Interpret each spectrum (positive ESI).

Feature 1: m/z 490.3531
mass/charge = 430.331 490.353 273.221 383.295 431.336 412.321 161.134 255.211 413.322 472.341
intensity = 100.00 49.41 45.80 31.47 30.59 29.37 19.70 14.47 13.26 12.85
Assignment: Best ion formula, uncertain: C29H48NO5+. This spectrum alone may not be enough to confirm it. Observed at 4.2 min.

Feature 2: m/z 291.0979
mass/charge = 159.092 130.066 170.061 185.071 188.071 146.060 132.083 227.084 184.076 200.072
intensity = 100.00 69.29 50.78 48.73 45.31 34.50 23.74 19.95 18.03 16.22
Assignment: Tentatively Malonyltryptophan, O=C(O)CC(=O)NC(Cc1c[nH]c2ccccc12)C(=O)O (C14H14N2O5, [M+H]+). Class: Carboxylic acids and derivatives. Estimated probability 0.66. Observed at 3.5 min.
Ranked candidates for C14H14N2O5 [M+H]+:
66% Malonyltryptophan, O=C(O)CC(=O)NC(Cc1c[nH]c2ccccc12)C(=O)O
34% none of these
Assigned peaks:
130.066 C9H8N+ loss of C5H7NO5
132.083 C9H10N+ loss of C5H5NO5
146.060 C9H8NO+ loss of C5H7NO4
159.092 C10H11N2+ loss of C4H4O5
170.061 C11H8NO+ loss of C3H7NO4
184.076 C12H10NO+ loss of C2H5NO4
188.071 C11H10NO2+ loss of C3H5NO3
200.072 C12H10NO2+ loss of C2H5NO3
227.084 C13H11N2O2+ loss of CH2O2 + H2O

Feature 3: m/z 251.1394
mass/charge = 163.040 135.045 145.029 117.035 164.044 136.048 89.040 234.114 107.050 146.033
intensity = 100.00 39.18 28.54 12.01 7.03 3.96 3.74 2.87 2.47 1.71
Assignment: Likely Caffeoyl putrescin, NCCCCNC(=O)C=Cc1ccc(O)c(O)c1 (C13H18N2O3, [M+H]+). Estimated probability 0.88. Observed at 0.7 min.
Ranked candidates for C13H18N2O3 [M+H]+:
88% Caffeoyl putrescin, NCCCCNC(=O)C=Cc1ccc(O)c(O)c1
12% none of these
Assigned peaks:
117.035 C8H5O+ loss of C5H14N2O2
135.045 C8H7O2+ loss of C5H12N2O
163.040 C9H7O3+ caffeoyl acylium

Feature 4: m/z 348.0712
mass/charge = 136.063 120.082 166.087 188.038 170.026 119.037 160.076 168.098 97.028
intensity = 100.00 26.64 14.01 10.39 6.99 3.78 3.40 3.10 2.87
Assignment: Likely 3'-AMP, Nc1ncnc2c1ncn2C1OC(CO)C(OP(=O)(O)O)C1O or a close isomer (C10H14N5O7P, [M+H]+). Estimated probability 0.71. Observed at 0.5 min.
Ranked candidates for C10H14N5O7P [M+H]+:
19% N=C1N=CN=C2C1N=CN2C1OC(CO)C(O)C1OP(=O)(O)O
16% 3'-AMP, Nc1ncnc2c1ncn2C1OC(CO)C(OP(=O)(O)O)C1O
3% Nc1ncnc2c1ncn2C1OC(CO)C2OP(O)(O)(O)OC21
62% none of these
Assigned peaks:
120.082 C8H10N+
136.063 C5H6N5+

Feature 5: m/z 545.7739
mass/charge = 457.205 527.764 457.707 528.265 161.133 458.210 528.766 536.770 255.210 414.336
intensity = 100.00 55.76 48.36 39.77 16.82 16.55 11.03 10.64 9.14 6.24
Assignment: Precursor loses H2O to 527.764. By mass alone: 161.133 C12H17+. Observed at 4.1 min.

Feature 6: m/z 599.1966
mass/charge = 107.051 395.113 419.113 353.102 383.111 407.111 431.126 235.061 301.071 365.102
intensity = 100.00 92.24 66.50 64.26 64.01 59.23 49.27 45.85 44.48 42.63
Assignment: Likely Phloretin + C-Hex, C-Hex, O=C(CCc1ccc(O)cc1)c1c(O)c(C2OC(CO)C(O)C(O)C2O)c(O)c(C2OC(CO)C(O)C(O)C2O)c1O (C27H34O15, [M+H]+). Observed at 3.8 min.

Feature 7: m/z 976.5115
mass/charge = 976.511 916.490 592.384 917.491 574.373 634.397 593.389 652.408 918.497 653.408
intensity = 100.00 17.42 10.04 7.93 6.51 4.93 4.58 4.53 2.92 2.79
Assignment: Precursor loses C12H20O10 to 652.408. Observed at 4.0 min.

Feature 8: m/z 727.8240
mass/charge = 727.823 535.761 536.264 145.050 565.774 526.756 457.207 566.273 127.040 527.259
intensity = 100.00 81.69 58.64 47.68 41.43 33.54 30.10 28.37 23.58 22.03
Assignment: Precursor loses C6H10O5 to 565.774. Observed at 4.0 min.

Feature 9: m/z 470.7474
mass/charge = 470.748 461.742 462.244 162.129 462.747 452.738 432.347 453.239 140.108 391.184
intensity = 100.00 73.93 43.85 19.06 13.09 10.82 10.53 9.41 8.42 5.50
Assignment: Precursor loses H2O to 452.738. By mass alone: 162.129 C11H16N+. Observed at 4.1 min.

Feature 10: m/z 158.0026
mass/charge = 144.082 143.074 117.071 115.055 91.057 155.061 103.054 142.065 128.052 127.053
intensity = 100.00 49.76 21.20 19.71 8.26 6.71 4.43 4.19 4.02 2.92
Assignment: Not annotated. Observed at 1.2 min.

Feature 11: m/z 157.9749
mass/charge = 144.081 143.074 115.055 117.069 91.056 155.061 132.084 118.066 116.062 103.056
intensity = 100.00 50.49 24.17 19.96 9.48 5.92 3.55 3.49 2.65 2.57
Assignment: Unassigned. Observed at 1.2 min.

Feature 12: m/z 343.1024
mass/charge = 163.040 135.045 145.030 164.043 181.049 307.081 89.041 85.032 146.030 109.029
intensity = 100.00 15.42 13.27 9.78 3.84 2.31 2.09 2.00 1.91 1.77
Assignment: [M+H]+ of C15H18O9; a weak lead is Caffeic acid hexoside, O=C(C=Cc1ccc(O)c(O)c1)OC1OC(CO)C(O)C(O)C1O or something close to it. Estimated probability 0.60. Observed at 1.7 min.
Ranked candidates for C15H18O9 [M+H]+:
60% Caffeic acid hexoside, O=C(C=Cc1ccc(O)c(O)c1)OC1OC(CO)C(O)C(O)C1O
4% Caffeic acid 3-glucoside, O=C(O)C=Cc1ccc(O)c(OC2OC(CO)C(O)C(O)C2O)c1
36% none of these
Assigned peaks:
135.045 C8H7O2+
145.030 C9H5O2+ loss of C6H14O7
163.040 C9H7O3+ loss of C6H12O6

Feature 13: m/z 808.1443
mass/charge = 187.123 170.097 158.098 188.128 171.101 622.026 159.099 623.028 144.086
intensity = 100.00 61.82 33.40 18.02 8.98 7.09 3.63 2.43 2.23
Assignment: By mass alone: 170.097 C12H12N+, 158.098 C11H12N+. Observed at 3.0 min.

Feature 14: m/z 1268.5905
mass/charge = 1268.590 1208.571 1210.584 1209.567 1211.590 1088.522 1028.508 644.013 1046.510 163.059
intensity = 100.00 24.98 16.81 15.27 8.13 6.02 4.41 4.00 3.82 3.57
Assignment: C58H94NO29+; most likely C58H93NO29 as [M+H]+. No structure assigned. Estimated probability 0.85. Observed at 4.0 min.
Assigned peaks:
1046.510 C46H80NO25+
1088.522 C48H82NO26+ loss of C10H12O3
1208.571 C56H90NO27+ loss of C2H4O2
1209.567 C56H89O28+ loss of C2H5NO
1268.590 precursor

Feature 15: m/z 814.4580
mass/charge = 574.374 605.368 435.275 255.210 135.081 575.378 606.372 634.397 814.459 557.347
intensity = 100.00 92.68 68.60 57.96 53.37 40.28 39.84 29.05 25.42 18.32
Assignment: Precursor loses C6H12O6 to 634.397. Observed at 3.9 min.

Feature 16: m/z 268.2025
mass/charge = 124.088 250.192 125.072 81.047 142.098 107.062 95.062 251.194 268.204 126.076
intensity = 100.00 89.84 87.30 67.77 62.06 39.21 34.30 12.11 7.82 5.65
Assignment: Tentatively CCCCCCCC(=O)NC(CO)Cc1cnc[nH]1 (C14H25N3O2, [M+H]+). Estimated probability 0.64. Observed at 3.8 min.
Ranked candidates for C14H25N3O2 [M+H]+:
64% CCCCCCCC(=O)NC(CO)Cc1cnc[nH]1
36% none of these
Assigned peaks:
107.062 C6H7N2+ loss of C8H19NO2
124.088 C6H10N3+ loss of C8H16O2
125.072 C6H9N2O+ loss of C8H17NO
142.098 C6H12N3O+ loss of C8H14O
250.192 C14H24N3O+ loss of H2O
268.204 precursor

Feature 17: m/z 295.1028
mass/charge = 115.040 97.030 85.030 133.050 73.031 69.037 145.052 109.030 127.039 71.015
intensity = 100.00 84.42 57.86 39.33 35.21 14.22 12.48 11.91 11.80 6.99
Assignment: Composition C11H19O9+; not identified further. A better scan would help confirm this. Much of the strong signal is not assigned to this ion. Observed at 4.0 min.

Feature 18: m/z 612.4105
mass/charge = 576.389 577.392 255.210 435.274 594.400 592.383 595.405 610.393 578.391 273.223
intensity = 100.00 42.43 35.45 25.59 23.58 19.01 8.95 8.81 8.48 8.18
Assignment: Composition C33H58NO9+; not identified further. Another ion of the same compound would help confirm this. Observed at 4.1 min.

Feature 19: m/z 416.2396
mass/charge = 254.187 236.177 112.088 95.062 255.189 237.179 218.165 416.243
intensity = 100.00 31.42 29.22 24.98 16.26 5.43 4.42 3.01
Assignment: C19H34N3O7+; most likely C19H33N3O7 as [M+H]+. No structure assigned. Estimated probability 0.81. Observed at 1.2 min.
Assigned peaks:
95.062 C5H7N2+
112.088 C5H10N3+
236.177 C13H22N3O+ loss of C6H12O6
254.187 C13H24N3O2+ loss of C6H10O5
416.243 precursor

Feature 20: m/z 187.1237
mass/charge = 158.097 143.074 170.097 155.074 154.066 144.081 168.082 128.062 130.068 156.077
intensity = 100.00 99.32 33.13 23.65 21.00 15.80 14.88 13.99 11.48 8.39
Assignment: Tentatively Tetrahydroharman, CC1NCCc2c1[nH]c1ccccc21 (C12H14N2, [M+H]+). Estimated probability 0.63. Observed at 2.9 min.
Ranked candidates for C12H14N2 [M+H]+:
63% Tetrahydroharman, CC1NCCc2c1[nH]c1ccccc21
6% 1-methyl-2,3,4,5-tetrahydro-1H-pyrido[4,3-b]indole, CC1NCCc2[nH]c3ccccc3c21
31% none of these
Assigned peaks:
128.062 C10H8+•
143.074 C10H9N+•
155.074 C11H9N+•
158.097 C11H12N+ loss of CH3N
170.097 C12H12N+ loss of NH3

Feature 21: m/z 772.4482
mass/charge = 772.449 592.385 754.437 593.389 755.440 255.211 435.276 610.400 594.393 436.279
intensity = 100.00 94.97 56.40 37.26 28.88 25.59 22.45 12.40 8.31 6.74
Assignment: C39H66NO14+; most likely C39H65NO14 as [M+H]+. No structure assigned. Class: Steroids and steroid derivatives. Estimated probability 0.84. Observed at 3.6 min.
Assigned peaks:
255.211 C19H27+
435.276 C25H39O6+
610.400 C33H56NO9+ loss of C6H10O5
772.449 precursor

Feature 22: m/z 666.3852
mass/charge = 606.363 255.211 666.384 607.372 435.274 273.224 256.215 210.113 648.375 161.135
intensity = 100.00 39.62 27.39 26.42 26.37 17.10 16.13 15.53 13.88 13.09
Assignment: Best ion formula, uncertain: C35H56NO11+. Observed at 4.2 min.

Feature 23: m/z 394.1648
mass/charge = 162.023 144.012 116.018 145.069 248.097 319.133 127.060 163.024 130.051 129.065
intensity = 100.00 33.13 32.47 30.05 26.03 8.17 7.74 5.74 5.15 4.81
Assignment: [M+H]+ of C15H27N3O7S; a weak lead is CCCC(O)CSCC(NC(=O)CCC(N)C(=O)O)C(=O)NCC(=O)O or something close to it. Estimated probability 0.52. Observed at 0.9 min.
Ranked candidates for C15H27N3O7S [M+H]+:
9% NC(CCC(=O)NC(CSCCCCCO)C(=O)NCC(=O)O)C(=O)O
9% CC(C)(CCO)SCC(NC(=O)CCC(N)C(=O)O)C(=O)NCC(=O)O
5% CCCC(O)CSCC(NC(=O)CCC(N)C(=O)O)C(=O)NCC(=O)O
77% none of these
Assigned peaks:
116.018 C4H6NOS+
130.051 C5H8NO3+
144.012 C5H6NO2S+
145.069 C7H13OS+
162.023 C5H8NO3S+
248.097 C10H18NO4S+ loss of C5H10N2O3
319.133 C13H23N2O5S+ loss of C2H5NO2

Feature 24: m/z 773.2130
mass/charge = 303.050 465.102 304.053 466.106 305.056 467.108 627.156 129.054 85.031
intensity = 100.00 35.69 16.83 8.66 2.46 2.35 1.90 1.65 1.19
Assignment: [M+H]+ of C33H40O21; a weak lead is CC1OC(OCC2OC(Oc3cc(O)c4c(=O)c(OC5OC(CO)C(O)C(O)C5O)c(-c5ccc(O)c(O)c5)oc4c3)C(O)C(O)C2O)C(O)C(O)C1O or something close to it. Class: Flavonoids. Estimated probability 0.53. Observed at 3.1 min.
Assigned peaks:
303.050 C15H11O7+

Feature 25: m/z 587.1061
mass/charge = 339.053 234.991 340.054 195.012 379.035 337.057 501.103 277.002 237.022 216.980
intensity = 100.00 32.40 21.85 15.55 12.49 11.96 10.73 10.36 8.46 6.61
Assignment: Best ion formula, uncertain: C22H28NaO15S+. Estimated probability 0.52. Observed at 3.6 min.
Assigned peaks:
216.980 C5H6NaO6S+
339.053 C13H16NaO7S+

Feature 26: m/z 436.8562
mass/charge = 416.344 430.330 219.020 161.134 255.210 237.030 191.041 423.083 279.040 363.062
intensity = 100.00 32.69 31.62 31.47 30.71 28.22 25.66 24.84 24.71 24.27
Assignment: By mass alone: 161.134 C12H17+. Observed at 4.1 min.

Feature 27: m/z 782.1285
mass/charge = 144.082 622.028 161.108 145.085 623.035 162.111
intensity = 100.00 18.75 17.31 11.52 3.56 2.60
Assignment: By mass alone: 161.108 C10H13N2+, 144.082 C10H10N+. Observed at 1.2 min.

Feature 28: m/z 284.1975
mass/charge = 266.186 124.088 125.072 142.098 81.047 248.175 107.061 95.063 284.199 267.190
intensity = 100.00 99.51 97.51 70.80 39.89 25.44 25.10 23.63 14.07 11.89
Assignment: C14H26N3O3+; most likely C14H25N3O3 as [M+H]+. No structure assigned. Estimated probability 0.99. Observed at 0.8 min.
Ranked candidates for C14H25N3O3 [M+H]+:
7% CCCCCC(O)CC(=O)NC(CO)Cc1cnc[nH]1 (in silico)
3% CCC(O)CCCCC(=O)NC(CO)Cc1cnc[nH]1 (in silico)
3% O=C(CCCCCCCO)NC(CO)Cc1cnc[nH]1 (in silico)
87% none of these
Assigned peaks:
107.061 C6H7N2+ loss of C8H19NO3
124.088 C6H10N3+ loss of C8H16O3
125.072 C6H9N2O+ loss of C8H17NO2
142.098 C6H12N3O+ loss of C8H14O2
284.199 precursor

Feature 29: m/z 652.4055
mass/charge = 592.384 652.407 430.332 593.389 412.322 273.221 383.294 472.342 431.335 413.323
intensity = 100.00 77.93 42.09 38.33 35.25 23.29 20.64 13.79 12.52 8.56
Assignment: Composition C35H58NO10+; not identified further. A better scan would help confirm this. Observed at 4.0 min.

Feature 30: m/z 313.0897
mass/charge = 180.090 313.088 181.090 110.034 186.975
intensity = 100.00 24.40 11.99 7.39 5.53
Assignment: Composition C12H18NaO8+; not identified further. Another ion of the same compound would help confirm this. Much of the strong signal is not assigned to this ion. Observed at 0.6 min.

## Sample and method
Source given for the study: food metagenome
Acquired on: maXis
Extract: ethanol
Material: tomato
Time: Day 6
Method: C18 reversed-phase UHPLC, maXis Impact, positive mode
Project: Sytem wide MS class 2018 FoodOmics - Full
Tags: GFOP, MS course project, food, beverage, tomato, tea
